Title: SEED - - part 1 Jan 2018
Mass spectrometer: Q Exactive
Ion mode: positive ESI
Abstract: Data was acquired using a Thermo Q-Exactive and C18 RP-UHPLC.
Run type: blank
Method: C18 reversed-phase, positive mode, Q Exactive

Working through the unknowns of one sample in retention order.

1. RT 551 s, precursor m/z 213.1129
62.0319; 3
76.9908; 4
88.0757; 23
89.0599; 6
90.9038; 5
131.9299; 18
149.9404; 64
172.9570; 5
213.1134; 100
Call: Likely inorganic or metal-containing ion.

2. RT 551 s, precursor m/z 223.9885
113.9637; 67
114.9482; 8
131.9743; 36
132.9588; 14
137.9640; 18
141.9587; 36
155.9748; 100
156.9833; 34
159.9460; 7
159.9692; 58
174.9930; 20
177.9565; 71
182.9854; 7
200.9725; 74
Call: Likely inorganic or metal-containing ion.

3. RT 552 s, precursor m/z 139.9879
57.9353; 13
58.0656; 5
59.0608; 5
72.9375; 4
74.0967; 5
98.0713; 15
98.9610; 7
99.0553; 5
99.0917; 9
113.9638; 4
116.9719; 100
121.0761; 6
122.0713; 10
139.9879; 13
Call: Probably not a sample metabolite as such: nickel adduct ion, NiC4H6N2+.

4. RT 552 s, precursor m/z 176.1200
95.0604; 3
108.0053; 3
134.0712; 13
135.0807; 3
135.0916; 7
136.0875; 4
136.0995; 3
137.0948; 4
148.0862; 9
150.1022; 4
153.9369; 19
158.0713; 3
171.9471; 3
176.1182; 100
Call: No confident match or formula.

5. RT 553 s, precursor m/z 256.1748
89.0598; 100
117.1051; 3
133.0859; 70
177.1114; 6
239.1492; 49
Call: Likely pentaethylene glycol, OCCOCCOCCOCCOCCO or a close isomer (C10H22O6, [M+NH4]+).
Structure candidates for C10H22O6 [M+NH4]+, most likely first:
pentaethylene glycol, OCCOCCOCCOCCOCCO, p=0.46
something else, p=0.54
Annotated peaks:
m/z 89.0598 C4H9O2+
m/z 133.0859 C6H13O3+
m/z 177.1114 C8H17O4+ (loss of C2H9NO2)
m/z 239.1492 C10H23O6+ (loss of NH3)

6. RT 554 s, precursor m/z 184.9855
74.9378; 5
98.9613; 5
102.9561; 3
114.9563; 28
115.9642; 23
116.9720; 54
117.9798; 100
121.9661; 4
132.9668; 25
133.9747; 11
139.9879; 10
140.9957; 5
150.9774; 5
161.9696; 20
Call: Likely inorganic or metal-containing ion.

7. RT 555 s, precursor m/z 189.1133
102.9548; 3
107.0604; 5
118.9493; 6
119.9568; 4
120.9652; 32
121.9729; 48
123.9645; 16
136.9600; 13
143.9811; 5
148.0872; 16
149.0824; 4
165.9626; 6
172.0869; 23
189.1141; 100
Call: Likely inorganic or metal-containing ion.

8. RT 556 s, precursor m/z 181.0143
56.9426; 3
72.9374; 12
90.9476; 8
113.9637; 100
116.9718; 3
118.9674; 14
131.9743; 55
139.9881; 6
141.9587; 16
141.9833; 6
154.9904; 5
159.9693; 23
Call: Likely inorganic or metal-containing ion.

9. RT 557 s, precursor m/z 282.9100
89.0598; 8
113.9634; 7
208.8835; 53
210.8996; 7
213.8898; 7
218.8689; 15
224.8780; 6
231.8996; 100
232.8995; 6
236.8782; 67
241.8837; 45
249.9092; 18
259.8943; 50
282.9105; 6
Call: Likely inorganic or metal-containing ion.

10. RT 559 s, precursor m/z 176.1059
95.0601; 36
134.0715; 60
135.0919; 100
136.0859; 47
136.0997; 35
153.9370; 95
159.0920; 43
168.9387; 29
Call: Best ion formula, uncertain: C11H14NO+. A better scan would help confirm this.

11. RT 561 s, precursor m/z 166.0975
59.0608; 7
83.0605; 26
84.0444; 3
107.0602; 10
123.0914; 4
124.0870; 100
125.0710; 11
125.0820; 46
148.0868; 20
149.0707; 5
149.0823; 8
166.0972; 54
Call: Likely formula C8H11N3O ([M+H]+, ion C8H12N3O+).
Structure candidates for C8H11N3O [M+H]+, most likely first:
N-(2,5-dimethylpyrimidin-4-yl)acetamide, CC(=O)Nc1nc(C)ncc1C (in silico), p=0.09
CC(=O)Nc1cnc(C)nc1C (in silico), p=0.04
CC(=O)Nc1nc(C)cnc1C (in silico), p=0.04
something else, p=0.83
Annotated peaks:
m/z 59.0608 C2H7N2+
m/z 83.0605 C4H7N2+ (loss of C4H5NO)
m/z 107.0602 C6H7N2+ (loss of C2H5NO)
m/z 124.0870 C6H10N3+ (loss of C2H2O)
m/z 125.0710 C6H9N2O+ (loss of C2H3N)
m/z 148.0868 C8H10N3+ (loss of H2O)
m/z 149.0707 C8H9N2O+ (loss of NH3)
m/z 166.0972 C8H12N3O+ (precursor)

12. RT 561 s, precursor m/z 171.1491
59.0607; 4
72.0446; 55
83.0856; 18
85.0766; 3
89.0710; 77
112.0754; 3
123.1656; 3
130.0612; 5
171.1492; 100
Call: Likely formula C9H18N2O ([M+H]+, ion C9H19N2O+).
Structure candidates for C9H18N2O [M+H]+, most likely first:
3-Cyclohexyl-1,1-dimethylurea, CN(C)C(=O)NC1CCCCC1, p=0.28
something else, p=0.72
Annotated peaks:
m/z 59.0607 C2H7N2+
m/z 72.0446 C3H6NO+ (loss of C6H13N)
m/z 83.0856 C6H11+ (loss of C3H8N2O)
m/z 85.0766 C4H9N2+ (loss of C5H10O)
m/z 89.0710 C3H9N2O+ (loss of C6H10)
m/z 112.0754 C6H10NO+ (loss of C3H9N)
m/z 171.1492 C9H19N2O+ (precursor)

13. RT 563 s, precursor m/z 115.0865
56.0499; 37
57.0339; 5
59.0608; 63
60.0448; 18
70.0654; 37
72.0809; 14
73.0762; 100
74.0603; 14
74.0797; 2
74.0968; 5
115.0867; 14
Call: Likely formula C5H10N2O ([M+H]+, ion C5H11N2O+).
Structure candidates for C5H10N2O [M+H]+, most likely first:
N-(1-aminopropylidene)acetamide, CCC(N)=NC(C)=O, p=0.08
N-ethanimidoyl-N-methylacetamide, CC(=N)N(C)C(C)=O, p=0.05
something else, p=0.87
Annotated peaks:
m/z 56.0499 C3H6N+ (loss of C2H5NO)
m/z 57.0339 C3H5O+ (loss of C2H6N2)
m/z 59.0608 C2H7N2+ (loss of C3H4O)
m/z 60.0448 C2H6NO+ (loss of C3H5N)
m/z 70.0654 C4H8N+ (loss of CH3NO)
m/z 72.0809 C4H10N+ (loss of HNCO)
m/z 73.0762 C3H9N2+ (loss of C2H2O)
m/z 74.0603 C3H8NO+ (loss of C2H3N)
m/z 115.0867 C5H11N2O+ (precursor)

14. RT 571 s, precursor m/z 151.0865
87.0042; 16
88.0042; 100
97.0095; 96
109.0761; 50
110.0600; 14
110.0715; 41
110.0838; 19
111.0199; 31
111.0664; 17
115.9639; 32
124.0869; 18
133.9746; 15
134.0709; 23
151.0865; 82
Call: Likely formula C8H10N2O ([M+H]+, ion C8H11N2O+).

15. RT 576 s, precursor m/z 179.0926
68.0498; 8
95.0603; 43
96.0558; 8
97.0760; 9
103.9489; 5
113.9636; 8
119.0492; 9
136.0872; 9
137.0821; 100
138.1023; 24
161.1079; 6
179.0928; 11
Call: Likely formula C8H10N4O ([M+H]+, ion C8H11N4O+).
Annotated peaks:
m/z 68.0498 C4H6N+
m/z 95.0603 C5H7N2+ (loss of C3H4N2O)
m/z 96.0558 C4H6N3+ (loss of C4H5NO)
m/z 97.0760 C5H9N2+ (loss of C3H2N2O)
m/z 136.0872 C7H10N3+ (loss of HNCO)
m/z 137.0821 C6H9N4+ (loss of C2H2O)
m/z 179.0928 C8H11N4O+ (precursor)

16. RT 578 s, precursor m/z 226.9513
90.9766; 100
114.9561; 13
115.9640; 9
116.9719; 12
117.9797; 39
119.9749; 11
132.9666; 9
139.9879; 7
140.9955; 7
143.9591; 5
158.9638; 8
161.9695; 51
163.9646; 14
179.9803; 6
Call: Likely inorganic or metal-containing ion.

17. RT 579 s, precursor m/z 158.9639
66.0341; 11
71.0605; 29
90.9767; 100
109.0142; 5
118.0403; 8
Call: Probably not a sample metabolite as such: salt cluster ion, C2H2O4Na3+. A better scan would help confirm this.

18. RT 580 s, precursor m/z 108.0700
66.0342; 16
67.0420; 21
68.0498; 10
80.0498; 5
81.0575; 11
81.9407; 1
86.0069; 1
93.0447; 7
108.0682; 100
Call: Unknown.

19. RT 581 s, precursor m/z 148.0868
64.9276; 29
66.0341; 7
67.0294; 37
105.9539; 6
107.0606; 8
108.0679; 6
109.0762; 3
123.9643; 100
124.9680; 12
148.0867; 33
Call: Best ion formula, uncertain: C8H10N3+. Some main peaks are unassigned, so the spectrum may be mixed.

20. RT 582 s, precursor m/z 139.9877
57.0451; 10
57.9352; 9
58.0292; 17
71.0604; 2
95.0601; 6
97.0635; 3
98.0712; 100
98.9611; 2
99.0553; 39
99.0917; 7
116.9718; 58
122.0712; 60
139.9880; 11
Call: Likely inorganic or metal-containing ion. A better scan would help confirm this.

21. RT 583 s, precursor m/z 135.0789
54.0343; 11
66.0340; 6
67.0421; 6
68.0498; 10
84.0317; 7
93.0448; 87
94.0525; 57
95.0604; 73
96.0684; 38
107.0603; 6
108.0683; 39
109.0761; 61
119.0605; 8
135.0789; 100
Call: Neutral losses: HCN to 108.0683.

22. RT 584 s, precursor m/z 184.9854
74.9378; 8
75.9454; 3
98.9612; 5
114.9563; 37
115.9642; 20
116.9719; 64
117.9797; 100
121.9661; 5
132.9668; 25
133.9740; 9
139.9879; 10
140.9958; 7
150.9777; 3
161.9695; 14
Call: Likely inorganic or metal-containing ion.

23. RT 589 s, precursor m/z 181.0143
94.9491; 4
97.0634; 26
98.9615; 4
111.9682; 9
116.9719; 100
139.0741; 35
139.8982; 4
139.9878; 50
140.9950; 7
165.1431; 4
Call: Probably not a sample metabolite as such: nickel adduct ion, NiC6H9N3+.

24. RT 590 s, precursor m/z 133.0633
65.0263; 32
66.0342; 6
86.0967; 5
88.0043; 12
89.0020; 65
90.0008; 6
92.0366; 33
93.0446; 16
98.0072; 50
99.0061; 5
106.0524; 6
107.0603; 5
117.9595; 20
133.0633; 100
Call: Unassigned.

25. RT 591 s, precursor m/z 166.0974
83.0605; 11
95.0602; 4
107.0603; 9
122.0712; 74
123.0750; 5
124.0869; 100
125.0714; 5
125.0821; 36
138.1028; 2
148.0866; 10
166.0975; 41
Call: Likely formula C8H11N3O ([M+H]+, ion C8H12N3O+).
Structure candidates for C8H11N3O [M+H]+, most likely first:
N-[(2-methylpyrimidin-4-yl)methyl]acetamide, CC(=O)NCc1ccnc(C)n1, p=0.05
CC(=O)Cc1cnc(C)nc1N (in silico), p=0.05
Cc1ncc(CCC=O)c(N)n1 (in silico), p=0.03
something else, p=0.87
Annotated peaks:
m/z 83.0605 C4H7N2+ (loss of C4H5NO)
m/z 107.0603 C6H7N2+ (loss of C2H5NO)
m/z 122.0712 C6H8N3+ (loss of C2H4O)
m/z 124.0869 C6H10N3+ (loss of C2H2O)
m/z 125.0714 C6H9N2O+ (loss of C2H3N)
m/z 148.0866 C8H10N3+ (loss of H2O)
m/z 166.0975 C8H12N3O+ (precursor)

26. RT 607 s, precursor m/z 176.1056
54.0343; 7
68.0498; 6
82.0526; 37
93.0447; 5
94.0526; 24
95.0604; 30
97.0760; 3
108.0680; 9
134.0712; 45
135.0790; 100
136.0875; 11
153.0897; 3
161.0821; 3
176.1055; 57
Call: No confident match or formula.

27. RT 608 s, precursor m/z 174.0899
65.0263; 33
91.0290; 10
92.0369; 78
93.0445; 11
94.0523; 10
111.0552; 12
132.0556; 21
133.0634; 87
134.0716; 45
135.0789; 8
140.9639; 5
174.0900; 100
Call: Unknown.

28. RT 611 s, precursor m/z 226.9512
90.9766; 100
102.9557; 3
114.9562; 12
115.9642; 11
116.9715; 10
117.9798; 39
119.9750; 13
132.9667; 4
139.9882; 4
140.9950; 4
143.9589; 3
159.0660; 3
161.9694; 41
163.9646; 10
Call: Likely inorganic or metal-containing ion.

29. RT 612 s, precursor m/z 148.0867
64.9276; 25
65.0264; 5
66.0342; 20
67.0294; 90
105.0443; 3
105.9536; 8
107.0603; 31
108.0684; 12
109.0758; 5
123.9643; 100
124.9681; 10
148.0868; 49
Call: Best ion formula, uncertain: C8H10N3+.
Annotated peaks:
m/z 66.0342 C4H4N+ (loss of C4H6N2)
m/z 67.0294 C3H3N2+ (loss of C5H7N)
m/z 107.0603 C6H7N2+ (loss of C2H3N)
m/z 108.0684 C6H8N2+•
m/z 109.0758 C6H9N2+ (loss of C2HN)
m/z 148.0868 C8H10N3+ (precursor)
